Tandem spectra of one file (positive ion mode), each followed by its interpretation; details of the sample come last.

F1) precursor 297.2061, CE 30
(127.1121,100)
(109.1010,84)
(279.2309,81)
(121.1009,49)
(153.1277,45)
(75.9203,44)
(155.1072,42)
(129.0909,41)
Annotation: Ion formula probably C17H29O4+. The spectrum may be mixed. RT 82 s.
Peak formulas, by exact mass: m/z 155.1072 C9H15O2+ | m/z 153.1277 C10H17O+ | m/z 129.0909 C7H13O2+ | m/z 127.1121 C8H15O+ | m/z 121.1009 C9H13+ | m/z 109.1010 C8H13+

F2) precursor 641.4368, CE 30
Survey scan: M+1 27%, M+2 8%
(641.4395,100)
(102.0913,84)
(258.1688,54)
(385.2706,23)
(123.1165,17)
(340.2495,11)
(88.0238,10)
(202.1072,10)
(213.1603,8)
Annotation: Fragments with one fitting formula: 123.1165 C9H15+, 102.0913 C5H12NO+. RT 82 s.

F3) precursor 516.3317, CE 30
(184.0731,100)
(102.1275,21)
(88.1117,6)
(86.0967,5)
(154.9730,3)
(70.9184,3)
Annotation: Candidate ion formulas, none certain: C30H46NO6+ 0.79. If C30H46NO6+: peaks explained: 102.1275 C6H16N+, 88.1117 C5H14N+, 86.0967 C5H12N+. The spectrum may be mixed. RT 82 s.

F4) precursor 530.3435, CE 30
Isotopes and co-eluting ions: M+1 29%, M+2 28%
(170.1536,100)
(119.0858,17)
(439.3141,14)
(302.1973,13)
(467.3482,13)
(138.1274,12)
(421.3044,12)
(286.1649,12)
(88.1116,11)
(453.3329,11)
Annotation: Fragments with one fitting formula: 170.1536 C10H20NO+, 138.1274 C9H16N+, 119.0858 C9H11+, 88.1116 C5H14N+. Candidate ion formulas, none certain: C26H48N3O8+ 0.13. RT 82 s.

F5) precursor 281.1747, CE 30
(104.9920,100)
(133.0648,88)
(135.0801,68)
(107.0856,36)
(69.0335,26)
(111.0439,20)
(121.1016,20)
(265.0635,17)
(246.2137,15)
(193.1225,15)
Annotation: The ion is C16H25O4+. The spectrum may be mixed. RT 83 s.
Peak formulas, by exact mass: m/z 193.1225 C12H17O2+ (C4H8O2 lost) | m/z 135.0801 C9H11O+ | m/z 133.0648 C9H9O+ | m/z 121.1016 C9H13+ | m/z 111.0439 C6H7O2+ | m/z 107.0856 C8H11+ | m/z 69.0335 C4H5O+

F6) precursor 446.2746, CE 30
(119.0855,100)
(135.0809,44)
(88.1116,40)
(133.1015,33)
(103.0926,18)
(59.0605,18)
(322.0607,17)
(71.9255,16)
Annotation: Fragments with one fitting formula: 119.0855 C9H11+, 88.1116 C5H14N+, 59.0605 C2H7N2+. The spectrum may be mixed. RT 83 s.

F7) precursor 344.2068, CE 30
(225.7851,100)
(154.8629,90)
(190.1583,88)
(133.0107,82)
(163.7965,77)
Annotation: Ion formula probably C17H30NO6+. This scan alone may not settle the call. Some main peaks are unassigned, so the spectrum may be mixed. The spectrum may be mixed. RT 83 s.

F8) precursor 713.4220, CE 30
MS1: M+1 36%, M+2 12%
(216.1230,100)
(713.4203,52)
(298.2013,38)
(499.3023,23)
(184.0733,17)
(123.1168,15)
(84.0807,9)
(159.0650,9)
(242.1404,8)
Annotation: Fragments with one fitting formula: 159.0650 C7H11O4+, 123.1168 C9H15+, 84.0807 C5H10N+. RT 83 s.

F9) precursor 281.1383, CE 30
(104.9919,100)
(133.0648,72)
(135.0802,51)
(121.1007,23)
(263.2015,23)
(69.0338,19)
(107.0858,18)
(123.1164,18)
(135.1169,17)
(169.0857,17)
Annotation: Ion formula probably C15H21O5+. The spectrum may be mixed. RT 83 s.
Possible structures for C15H20O5 [M+H]+ (probability): Phaseic acid, CC(C=CC1(O)C2(C)COC1(C)CC(=O)C2)=CC(=O)O: 0.20 | something else: 0.80
Peak formulas, by exact mass: m/z 169.0857 C9H13O3+ | m/z 135.1169 C10H15+ | m/z 135.0802 C9H11O+ | m/z 133.0648 C9H9O+ | m/z 123.1164 C9H15+ | m/z 121.1007 C9H13+ | m/z 107.0858 C8H11+ | m/z 69.0338 C4H5O+

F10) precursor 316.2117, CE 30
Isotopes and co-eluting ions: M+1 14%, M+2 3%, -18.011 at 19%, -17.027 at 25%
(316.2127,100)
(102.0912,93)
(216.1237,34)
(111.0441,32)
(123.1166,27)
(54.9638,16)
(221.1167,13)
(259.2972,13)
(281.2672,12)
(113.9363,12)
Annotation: Ion formula probably C16H30NO5+. This scan alone may not settle the call. RT 83 s.
Possible structures for C16H29NO5 [M+H]+ (probability): COC(=O)CCC(=O)OCCN1C(C)(C)CC(O)CC1(C)C: 0.31 | C=C(CC(=O)OC)OOCCN1C(C)(C)CC(O)CC1(C)C: 0.06 | something else: 0.63
Peak formulas, by exact mass: m/z 316.2127 precursor | m/z 221.1167 C13H17O3+ (C3H13NO2 lost) | m/z 216.1237 C10H18NO4+ | m/z 123.1166 C9H15+ | m/z 111.0441 C6H7O2+ | m/z 102.0912 C5H12NO+

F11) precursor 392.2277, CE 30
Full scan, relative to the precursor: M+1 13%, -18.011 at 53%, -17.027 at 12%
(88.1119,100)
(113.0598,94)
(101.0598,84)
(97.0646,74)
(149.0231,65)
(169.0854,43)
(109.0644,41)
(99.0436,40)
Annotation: Ion formula probably C18H34NO8+. This scan alone may not settle the call. RT 83 s.
Peak formulas, by exact mass: m/z 169.0854 C9H13O3+ | m/z 149.0231 C8H5O3+ | m/z 113.0598 C6H9O2+ | m/z 109.0644 C7H9O+ | m/z 101.0598 C5H9O2+ | m/z 99.0436 C5H7O2+ | m/z 97.0646 C6H9O+ | m/z 88.1119 C5H14N+

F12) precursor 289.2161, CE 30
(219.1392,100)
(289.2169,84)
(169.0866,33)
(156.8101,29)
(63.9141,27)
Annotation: Ion formula probably C19H29O2+. This scan alone may not settle the call. The spectrum may be mixed. RT 84 s.

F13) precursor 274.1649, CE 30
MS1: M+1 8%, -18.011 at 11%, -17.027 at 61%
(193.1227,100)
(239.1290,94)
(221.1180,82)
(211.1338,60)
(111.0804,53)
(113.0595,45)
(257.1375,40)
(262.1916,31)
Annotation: C13H24NO5+; most likely C13H20O5 as [M+NH4]+. No structure assigned. RT 84 s.

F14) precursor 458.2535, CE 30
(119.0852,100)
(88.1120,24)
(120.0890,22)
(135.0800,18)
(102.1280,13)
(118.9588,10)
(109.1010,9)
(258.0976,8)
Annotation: Candidate ion formulas, none certain: C26H36NO6+ 0.82. If right, neutral C26H35NO6, [M+H]+. If C26H36NO6+: peaks explained: 258.0976 C11H16NO6+, 135.0800 C9H11O+, 119.0852 C9H11+, 109.1010 C8H13+, 102.1280 C6H16N+, 88.1120 C5H14N+. The spectrum may be mixed. RT 84 s.

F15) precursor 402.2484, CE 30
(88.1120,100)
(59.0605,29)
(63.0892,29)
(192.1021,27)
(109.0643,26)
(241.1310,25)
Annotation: Ion formula probably C20H36NO7+. Another ion of the same compound would help confirm this. The spectrum may be mixed. RT 84 s.
Peak formulas, by exact mass: m/z 241.1310 C12H19NO4+• | m/z 192.1021 C11H14NO2+ | m/z 109.0643 C7H9O+ | m/z 88.1120 C5H14N+

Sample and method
Species: Caenorhabditis elegans
Acquired on: Thermo Orbitrap ID-X Tribrid
Material: whole worms (day 1 adults)
Method: positive mode lipidomics, C18
Time: day 1 adult
Medium: NGM plates with OP50, 51 mM NaCl
Genotype: wild type
Sample: sample source: C.Elegans tissue
Data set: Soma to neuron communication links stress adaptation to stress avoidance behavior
